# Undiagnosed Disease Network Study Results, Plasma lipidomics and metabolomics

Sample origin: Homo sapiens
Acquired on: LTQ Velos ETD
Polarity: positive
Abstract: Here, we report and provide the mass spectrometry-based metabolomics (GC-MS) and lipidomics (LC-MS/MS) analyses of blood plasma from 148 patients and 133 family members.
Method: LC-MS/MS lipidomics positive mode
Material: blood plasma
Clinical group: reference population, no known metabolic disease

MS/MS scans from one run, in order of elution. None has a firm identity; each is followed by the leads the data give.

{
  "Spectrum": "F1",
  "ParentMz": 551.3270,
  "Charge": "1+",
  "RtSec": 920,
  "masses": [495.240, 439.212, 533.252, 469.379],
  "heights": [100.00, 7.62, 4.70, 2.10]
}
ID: Ion formula C34H48O4P+; adduct and structure open. A better scan would help confirm this. Much of the strong signal is not assigned to this ion.

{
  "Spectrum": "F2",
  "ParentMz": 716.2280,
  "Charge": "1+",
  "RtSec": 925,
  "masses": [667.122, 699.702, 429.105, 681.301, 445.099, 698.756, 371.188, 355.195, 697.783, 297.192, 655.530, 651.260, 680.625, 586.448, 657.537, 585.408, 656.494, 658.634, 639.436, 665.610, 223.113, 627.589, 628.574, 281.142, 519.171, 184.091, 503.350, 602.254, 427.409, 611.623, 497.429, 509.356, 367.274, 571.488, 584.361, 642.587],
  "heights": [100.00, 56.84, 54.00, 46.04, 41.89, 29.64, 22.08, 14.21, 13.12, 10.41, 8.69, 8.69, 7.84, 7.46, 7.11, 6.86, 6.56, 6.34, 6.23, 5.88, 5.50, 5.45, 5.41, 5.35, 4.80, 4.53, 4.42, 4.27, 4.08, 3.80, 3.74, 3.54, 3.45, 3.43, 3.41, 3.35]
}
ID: Reads as siloxane background ion. A better scan would help confirm this. Estimated probability 0.93.

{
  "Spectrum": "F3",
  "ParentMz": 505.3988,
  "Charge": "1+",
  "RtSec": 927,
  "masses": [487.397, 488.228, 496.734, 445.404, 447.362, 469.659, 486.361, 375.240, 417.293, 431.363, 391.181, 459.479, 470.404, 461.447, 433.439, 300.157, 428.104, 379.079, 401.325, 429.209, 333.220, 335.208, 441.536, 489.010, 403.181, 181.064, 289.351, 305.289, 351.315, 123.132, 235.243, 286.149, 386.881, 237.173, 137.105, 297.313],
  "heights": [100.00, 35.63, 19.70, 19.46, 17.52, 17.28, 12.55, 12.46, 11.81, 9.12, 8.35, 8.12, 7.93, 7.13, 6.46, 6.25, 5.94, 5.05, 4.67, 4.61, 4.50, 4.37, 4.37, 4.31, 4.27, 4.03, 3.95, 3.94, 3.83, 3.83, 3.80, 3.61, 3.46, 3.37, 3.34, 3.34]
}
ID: Ion formula probably C30H53N2O4+. A better scan would help confirm this.

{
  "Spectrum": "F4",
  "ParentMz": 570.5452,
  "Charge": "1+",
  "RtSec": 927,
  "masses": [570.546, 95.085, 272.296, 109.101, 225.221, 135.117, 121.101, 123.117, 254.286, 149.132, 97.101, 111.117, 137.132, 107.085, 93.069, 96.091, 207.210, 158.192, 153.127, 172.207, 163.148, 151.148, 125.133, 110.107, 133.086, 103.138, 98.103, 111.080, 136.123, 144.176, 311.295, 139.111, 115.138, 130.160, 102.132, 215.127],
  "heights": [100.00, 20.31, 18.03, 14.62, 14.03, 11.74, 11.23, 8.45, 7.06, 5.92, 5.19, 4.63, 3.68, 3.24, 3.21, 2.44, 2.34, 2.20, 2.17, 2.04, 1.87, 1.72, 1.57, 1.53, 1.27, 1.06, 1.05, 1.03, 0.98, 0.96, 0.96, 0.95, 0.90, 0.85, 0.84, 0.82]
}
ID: Fragments with one fitting formula: 163.148 C12H19+, 153.127 C10H17O+, 151.148 C11H19+, 149.132 C11H17+, 137.132 C10H17+, 135.117 C10H15+, 133.086 C6H13O3+, 125.133 C9H17+, 123.117 C9H15+, 121.101 C9H13+, 111.117 C8H15+, 111.080 C7H11O+, 109.101 C8H13+, 107.085 C8H11+, 97.101 C7H13+, 95.085 C7H11+, 93.069 C7H9+.

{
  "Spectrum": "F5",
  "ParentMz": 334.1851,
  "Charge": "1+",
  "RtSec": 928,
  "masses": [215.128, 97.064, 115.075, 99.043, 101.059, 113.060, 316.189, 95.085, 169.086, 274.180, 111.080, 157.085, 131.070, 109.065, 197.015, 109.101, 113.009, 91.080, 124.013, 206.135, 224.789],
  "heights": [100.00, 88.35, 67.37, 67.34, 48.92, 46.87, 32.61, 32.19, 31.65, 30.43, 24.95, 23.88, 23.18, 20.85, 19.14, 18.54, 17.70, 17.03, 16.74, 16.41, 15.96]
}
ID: Ion formula probably C15H28NO7+. This spectrum alone may not be enough to confirm it. Estimated probability 0.82.
Assigned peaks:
m/z 215.128 C11H19O4+ loss of C4H9NO3
m/z 169.086 C9H13O3+ loss of C6H15NO4
m/z 157.085 C8H13O3+ loss of C7H15NO4
m/z 131.070 C6H11O3+
m/z 115.075 C6H11O2+
m/z 113.060 C6H9O2+
m/z 111.080 C7H11O+
m/z 109.101 C8H13+
m/z 109.065 C7H9O+
m/z 101.059 C5H9O2+
m/z 99.043 C5H7O2+
m/z 97.064 C6H9O+
m/z 95.085 C7H11+

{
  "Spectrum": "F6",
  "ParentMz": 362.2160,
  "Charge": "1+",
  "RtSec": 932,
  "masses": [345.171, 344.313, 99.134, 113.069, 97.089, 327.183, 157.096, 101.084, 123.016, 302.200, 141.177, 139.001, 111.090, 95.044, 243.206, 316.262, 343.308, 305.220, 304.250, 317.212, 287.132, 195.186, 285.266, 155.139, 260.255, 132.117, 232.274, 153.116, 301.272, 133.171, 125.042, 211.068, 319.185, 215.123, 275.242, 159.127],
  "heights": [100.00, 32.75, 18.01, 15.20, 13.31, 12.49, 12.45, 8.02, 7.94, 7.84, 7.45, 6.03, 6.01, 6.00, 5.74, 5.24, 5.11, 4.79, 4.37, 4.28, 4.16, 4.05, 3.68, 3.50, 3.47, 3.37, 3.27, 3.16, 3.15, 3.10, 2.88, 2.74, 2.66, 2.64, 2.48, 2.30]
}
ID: Ion formula C17H32NO7+; adduct and structure open. A better scan would help confirm this.

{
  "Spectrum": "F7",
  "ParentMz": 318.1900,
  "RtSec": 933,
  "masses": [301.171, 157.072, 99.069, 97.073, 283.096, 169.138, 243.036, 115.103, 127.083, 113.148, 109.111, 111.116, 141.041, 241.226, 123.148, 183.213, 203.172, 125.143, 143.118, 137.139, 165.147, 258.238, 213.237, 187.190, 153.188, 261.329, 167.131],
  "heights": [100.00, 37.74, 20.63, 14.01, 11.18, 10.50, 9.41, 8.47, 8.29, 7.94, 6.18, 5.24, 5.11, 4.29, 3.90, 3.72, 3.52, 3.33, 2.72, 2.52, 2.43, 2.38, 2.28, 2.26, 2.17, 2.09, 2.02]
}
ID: Ion formula probably C15H28NO6+. A better scan would help confirm this.

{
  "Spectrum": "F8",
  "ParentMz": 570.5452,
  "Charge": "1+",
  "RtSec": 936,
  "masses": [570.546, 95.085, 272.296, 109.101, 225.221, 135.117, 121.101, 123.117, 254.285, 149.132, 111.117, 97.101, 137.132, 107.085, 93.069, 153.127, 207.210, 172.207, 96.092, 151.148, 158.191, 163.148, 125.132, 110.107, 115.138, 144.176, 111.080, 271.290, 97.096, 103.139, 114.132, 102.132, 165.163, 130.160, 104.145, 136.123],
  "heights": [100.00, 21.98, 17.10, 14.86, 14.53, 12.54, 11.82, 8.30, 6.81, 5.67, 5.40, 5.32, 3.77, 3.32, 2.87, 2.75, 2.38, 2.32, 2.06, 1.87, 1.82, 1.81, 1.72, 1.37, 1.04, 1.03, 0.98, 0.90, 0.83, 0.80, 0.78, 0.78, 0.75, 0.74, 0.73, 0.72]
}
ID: Fragments with one fitting formula: 163.148 C12H19+, 153.127 C10H17O+, 151.148 C11H19+, 149.132 C11H17+, 137.132 C10H17+, 135.117 C10H15+, 125.132 C9H17+, 123.117 C9H15+, 121.101 C9H13+, 111.117 C8H15+, 109.101 C8H13+, 107.085 C8H11+, 97.101 C7H13+, 95.085 C7H11+, 93.069 C7H9+.

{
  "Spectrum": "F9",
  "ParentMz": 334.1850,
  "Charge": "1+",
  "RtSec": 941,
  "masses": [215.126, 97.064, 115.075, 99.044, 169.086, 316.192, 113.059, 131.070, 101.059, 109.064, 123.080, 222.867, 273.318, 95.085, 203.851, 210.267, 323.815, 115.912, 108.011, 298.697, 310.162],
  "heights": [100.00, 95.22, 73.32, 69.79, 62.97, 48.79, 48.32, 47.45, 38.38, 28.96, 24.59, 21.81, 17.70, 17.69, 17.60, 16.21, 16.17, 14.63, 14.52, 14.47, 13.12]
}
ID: Ion formula probably C15H28NO7+. This spectrum alone may not be enough to confirm it. Estimated probability 0.81.
Assigned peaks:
m/z 215.126 C11H19O4+ loss of C4H9NO3
m/z 169.086 C9H13O3+ loss of C6H15NO4
m/z 131.070 C6H11O3+
m/z 123.080 C8H11O+
m/z 115.075 C6H11O2+
m/z 113.059 C6H9O2+
m/z 109.064 C7H9O+
m/z 101.059 C5H9O2+
m/z 99.044 C5H7O2+
m/z 97.064 C6H9O+
m/z 95.085 C7H11+

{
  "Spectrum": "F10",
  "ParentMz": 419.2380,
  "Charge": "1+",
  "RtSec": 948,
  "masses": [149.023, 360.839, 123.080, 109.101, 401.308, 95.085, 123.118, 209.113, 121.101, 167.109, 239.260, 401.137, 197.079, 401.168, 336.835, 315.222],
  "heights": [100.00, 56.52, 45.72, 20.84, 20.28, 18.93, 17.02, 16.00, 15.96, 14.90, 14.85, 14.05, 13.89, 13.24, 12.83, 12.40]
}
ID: Fragments with one fitting formula: 123.080 C8H11O+, 121.101 C9H13+, 109.101 C8H13+, 95.085 C7H11+.

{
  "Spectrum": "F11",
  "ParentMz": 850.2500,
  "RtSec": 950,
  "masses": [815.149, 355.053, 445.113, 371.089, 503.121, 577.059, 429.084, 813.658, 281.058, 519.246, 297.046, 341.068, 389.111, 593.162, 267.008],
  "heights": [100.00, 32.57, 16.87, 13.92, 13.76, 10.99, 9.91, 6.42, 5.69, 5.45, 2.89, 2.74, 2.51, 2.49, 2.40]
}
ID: Reads as siloxane background ion. A better scan would help confirm this. Estimated probability 0.93.

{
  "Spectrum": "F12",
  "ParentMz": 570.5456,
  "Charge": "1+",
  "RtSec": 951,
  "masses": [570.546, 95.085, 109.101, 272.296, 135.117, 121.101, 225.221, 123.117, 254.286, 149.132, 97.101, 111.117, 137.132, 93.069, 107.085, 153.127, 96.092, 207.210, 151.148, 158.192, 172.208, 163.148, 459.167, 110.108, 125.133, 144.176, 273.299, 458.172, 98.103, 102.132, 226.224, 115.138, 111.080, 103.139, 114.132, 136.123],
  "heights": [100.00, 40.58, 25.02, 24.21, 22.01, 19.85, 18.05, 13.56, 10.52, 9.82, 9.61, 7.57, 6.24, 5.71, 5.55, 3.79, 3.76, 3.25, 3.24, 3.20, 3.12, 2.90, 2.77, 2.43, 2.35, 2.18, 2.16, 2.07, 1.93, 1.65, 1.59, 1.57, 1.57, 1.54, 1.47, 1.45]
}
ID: Fragments with one fitting formula: 163.148 C12H19+, 153.127 C10H17O+, 151.148 C11H19+, 149.132 C11H17+, 137.132 C10H17+, 135.117 C10H15+, 125.133 C9H17+, 123.117 C9H15+, 121.101 C9H13+, 111.117 C8H15+, 109.101 C8H13+, 107.085 C8H11+, 97.101 C7H13+, 95.085 C7H11+, 93.069 C7H9+.

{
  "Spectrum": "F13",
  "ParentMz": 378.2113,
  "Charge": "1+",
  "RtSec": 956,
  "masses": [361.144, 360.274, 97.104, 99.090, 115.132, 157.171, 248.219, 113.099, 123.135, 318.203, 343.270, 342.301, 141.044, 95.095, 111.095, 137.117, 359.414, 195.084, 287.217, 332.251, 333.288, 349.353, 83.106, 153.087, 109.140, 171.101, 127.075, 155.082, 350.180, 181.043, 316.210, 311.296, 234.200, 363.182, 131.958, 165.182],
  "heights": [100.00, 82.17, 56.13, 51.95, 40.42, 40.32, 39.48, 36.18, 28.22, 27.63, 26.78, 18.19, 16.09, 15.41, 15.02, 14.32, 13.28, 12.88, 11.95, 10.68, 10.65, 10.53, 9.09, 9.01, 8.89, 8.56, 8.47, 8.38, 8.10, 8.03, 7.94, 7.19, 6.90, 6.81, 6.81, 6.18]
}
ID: Fragments with one fitting formula: 141.044 C9H5N2+, 127.075 C7H11O2+.

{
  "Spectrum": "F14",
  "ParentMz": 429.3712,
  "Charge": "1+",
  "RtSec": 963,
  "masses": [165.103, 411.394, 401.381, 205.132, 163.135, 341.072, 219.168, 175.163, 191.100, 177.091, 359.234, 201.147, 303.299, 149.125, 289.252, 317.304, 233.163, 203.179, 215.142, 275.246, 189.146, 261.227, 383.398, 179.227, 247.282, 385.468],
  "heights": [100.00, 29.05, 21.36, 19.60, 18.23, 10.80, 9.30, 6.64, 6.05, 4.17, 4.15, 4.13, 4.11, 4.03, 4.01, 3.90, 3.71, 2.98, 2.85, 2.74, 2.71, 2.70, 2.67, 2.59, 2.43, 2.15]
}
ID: Ion formula probably C29H49O2+. A better scan would help confirm this. Much of the strong signal is not assigned to this ion.

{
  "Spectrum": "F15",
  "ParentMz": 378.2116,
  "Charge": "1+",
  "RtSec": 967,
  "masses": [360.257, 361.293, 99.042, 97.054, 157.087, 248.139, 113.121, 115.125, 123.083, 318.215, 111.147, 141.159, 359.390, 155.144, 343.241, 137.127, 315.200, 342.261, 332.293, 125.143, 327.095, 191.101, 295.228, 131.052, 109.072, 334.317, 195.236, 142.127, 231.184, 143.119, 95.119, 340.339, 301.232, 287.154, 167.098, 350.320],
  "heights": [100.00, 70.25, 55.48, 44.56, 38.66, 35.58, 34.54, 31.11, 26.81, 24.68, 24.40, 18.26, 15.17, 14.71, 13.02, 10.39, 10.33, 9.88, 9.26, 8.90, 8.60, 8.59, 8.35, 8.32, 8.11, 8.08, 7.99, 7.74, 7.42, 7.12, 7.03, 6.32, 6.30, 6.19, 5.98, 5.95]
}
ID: Ion formula probably C17H32NO8+. A better scan would help confirm this.
